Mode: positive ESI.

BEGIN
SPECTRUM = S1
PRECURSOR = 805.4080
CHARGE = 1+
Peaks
159.090 = 56
316.126 = 39
456.187 = 33
490.283 = 61
543.218 = 42
638.289 = 48 C30H44N3O12+
656.299 = 68 C28H44N6O12+•
674.311 = 158 C31H44N7O10+
787.395 = 36 C37H55N8O11+
805.407 = 999 precursor
END
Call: Tentatively CC(C)CC(NC(=O)C(C)NC(=O)C(CO)NC(=O)C(CC(C)C)NC(=O)C(Cc1c[nH]c2ccccc12)NC(=O)C(CCC(=O)O)NC(=O)C(N)CO)C(=O)O or a related isomer (C37H56N8O12, [M+H]+).

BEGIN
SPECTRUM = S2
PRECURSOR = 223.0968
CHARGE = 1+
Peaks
55.018 = 127 C3H3O+
79.053 = 121 C6H7+
93.068 = 168
105.069 = 368 C8H9+
121.064 = 999 C8H9O+
133.064 = 269 C9H9O+
135.078 = 248
163.074 = 172 C10H11O2+
179.068 = 202
181.085 = 168 C10H13O3+
END
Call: Ion C12H15O4+, likely [M+H]+ of C12H14O4; structure open.

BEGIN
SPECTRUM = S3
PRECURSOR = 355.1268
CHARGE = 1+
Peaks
279.111 = 467 C15H16N2NaO2+
296.091 = 54 C17H14NO4+
311.113 = 82
323.099 = 999 C16H16N2NaO4+
324.104 = 100
355.123 = 195 precursor
END
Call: Ion C17H20N2NaO5+, likely [M+Na]+ of C17H20N2O5; structure open. This ion alone may not settle the call.

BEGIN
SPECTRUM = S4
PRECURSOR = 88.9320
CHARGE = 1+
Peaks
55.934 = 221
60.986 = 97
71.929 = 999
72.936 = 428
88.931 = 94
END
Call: Likely inorganic or metal-containing ion.

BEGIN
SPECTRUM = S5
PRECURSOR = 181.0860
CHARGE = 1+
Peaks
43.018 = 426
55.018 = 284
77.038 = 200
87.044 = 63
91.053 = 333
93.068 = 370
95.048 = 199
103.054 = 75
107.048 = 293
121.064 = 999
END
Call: Composition C10H13O3+; not identified further. May be an in-source fragment.

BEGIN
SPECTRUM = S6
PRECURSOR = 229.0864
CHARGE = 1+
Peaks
43.018 = 167 C2H3O+
68.982 = 99
105.032 = 66
151.040 = 60
153.067 = 48
158.072 = 62
159.079 = 94 C11H11O+
168.057 = 180 C12H8O+•
183.080 = 999 C13H11O+
201.090 = 92 C13H13O2+
END
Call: Ion C14H13O3+, likely [M+H]+ of C14H12O3; structure open.
Structure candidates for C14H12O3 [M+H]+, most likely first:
2-(6-methoxynaphthalen-2-yl)prop-2-enoic acid, C=C(C(=O)O)c1ccc2cc(OC)ccc2c1: 0.21
not listed: 0.79

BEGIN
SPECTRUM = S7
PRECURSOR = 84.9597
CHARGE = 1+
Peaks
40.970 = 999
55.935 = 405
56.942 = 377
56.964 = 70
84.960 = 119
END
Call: Likely inorganic or metal-containing ion.

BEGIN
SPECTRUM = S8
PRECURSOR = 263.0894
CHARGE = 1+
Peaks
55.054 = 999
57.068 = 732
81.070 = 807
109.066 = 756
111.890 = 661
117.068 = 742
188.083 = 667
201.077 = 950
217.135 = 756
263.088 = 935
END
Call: Ion formula probably C12H16NaO5+.

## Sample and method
Sample origin: Homo sapiens
Instrument: 6545 Q-TOF LC/MS
Study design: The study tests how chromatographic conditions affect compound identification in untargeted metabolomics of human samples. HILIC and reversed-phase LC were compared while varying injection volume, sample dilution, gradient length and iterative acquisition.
Sample: dose: 30 uL injection
Project: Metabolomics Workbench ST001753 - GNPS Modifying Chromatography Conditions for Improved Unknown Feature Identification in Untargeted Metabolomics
